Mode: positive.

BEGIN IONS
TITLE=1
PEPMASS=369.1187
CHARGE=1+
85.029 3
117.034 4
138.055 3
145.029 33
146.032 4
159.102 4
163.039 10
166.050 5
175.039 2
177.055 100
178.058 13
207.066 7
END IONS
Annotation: No confident formula. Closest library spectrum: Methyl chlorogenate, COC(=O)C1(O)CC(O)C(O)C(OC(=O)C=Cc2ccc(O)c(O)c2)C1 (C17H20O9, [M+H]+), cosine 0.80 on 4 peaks; too weak to name it. Elutes at 1.7 min.

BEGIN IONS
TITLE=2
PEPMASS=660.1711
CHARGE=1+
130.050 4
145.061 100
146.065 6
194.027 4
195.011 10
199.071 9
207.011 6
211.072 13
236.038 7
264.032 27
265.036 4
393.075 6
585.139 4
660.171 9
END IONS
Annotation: C26H34N3O15S+; most likely C26H33N3O15S as [M+H]+. No structure assigned. Class: Carboxylic acids and derivatives. (p = 0.88). Elutes at 1.7 min.
Peak formulas, by exact mass: 145.061: C5H9N2O3+; 194.027: C9H8NO2S+; 195.011: C9H7O3S+; 199.071: C8H11N2O4+; 207.011: C10H7O3S+; 211.072: C9H11N2O4+; 236.038: C11H10NO3S+; 393.075: C17H17N2O7S+; 585.139: C24H29N2O13S+ (C2H5NO2 lost); 660.171: C26H34N3O15S+ (precursor)

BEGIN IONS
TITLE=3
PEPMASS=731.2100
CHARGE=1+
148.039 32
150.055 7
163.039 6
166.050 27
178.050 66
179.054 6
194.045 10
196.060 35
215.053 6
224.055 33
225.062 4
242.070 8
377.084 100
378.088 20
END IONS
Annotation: Candidate ion formulas, none certain: C25H39N4O21+ (97% of fragment height). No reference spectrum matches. Elutes at 1.7 min.

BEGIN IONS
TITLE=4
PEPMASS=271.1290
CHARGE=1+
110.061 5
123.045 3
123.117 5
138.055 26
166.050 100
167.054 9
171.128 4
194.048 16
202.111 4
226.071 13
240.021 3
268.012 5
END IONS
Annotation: Best ion formula, uncertain: C12H19N2O5+. A better scan would help confirm this. (p = 0.72). Elutes at 1.9 min.
Peak formulas, by exact mass: 123.117: C9H15+; 138.055: C7H8NO2+; 166.050: C8H8NO3+; 226.071: C10H12NO5+ (C2H7N lost)

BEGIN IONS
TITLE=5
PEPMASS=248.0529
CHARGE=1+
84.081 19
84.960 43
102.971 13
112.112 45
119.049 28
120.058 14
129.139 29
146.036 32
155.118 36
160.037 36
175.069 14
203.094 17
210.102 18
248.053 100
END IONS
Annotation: The ion is C10H11NNaO5+. Another ion of the same compound would help confirm this. Elutes at 2.0 min.

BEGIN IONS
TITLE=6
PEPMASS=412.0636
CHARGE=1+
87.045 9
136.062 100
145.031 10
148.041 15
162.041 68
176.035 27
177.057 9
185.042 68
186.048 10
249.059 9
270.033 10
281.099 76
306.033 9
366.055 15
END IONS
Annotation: The ion is C15H19KNO10+. Another ion of the same compound would help confirm this. Elutes at 1.7 min.

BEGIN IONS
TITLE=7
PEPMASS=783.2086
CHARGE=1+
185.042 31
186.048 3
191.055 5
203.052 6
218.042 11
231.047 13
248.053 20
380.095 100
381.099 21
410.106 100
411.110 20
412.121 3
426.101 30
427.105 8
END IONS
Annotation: Best ion formula, uncertain: C31H40N2NaO20+. Another ion of the same compound would help confirm this. (p = 0.51). Elutes at 2.0 min.
Peak formulas, by exact mass: 185.042: C6H10NaO5+; 191.055: C7H11O6+; 218.042: C9H9NNaO4+; 231.047: C7H12NaO7+; 248.053: C10H11NNaO5+; 380.095: C15H19NNaO9+; 410.106: C16H21NNaO10+; 426.101: C16H21NNaO11+

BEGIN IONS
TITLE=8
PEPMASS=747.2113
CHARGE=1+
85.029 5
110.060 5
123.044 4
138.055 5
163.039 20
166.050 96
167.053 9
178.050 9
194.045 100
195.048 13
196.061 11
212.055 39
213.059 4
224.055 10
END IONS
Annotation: Best ion formula, uncertain: C30H39N2O20+. (p = 0.88). Elutes at 1.8 min.
Peak formulas, by exact mass: 85.029: C4H5O2+; 110.060: C6H8NO+; 123.044: C7H7O2+; 138.055: C7H8NO2+; 163.039: C9H7O3+; 166.050: C8H8NO3+; 178.050: C9H8NO3+; 194.045: C9H8NO4+; 196.061: C9H10NO4+; 212.055: C9H10NO5+; 224.055: C10H10NO5+
Possible structures for C15H19NO10 [2M+H]+ (probability): 0.30 DIMBOA + O-Hex, COc1ccc2c(c1)OC(OC1OC(CO)C(O)C(O)C1O)C(=O)N2O; 0.70 none of these

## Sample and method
Species: Zea mays
MS platform: Q-Exactive
Study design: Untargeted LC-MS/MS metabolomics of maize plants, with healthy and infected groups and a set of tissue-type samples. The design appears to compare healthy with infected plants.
Method: Q-Exactive LC-MS/MS
Health: infected
Data set: 3D-Maize I
Keywords: Maize, Metabolomics, LC-MS/MS
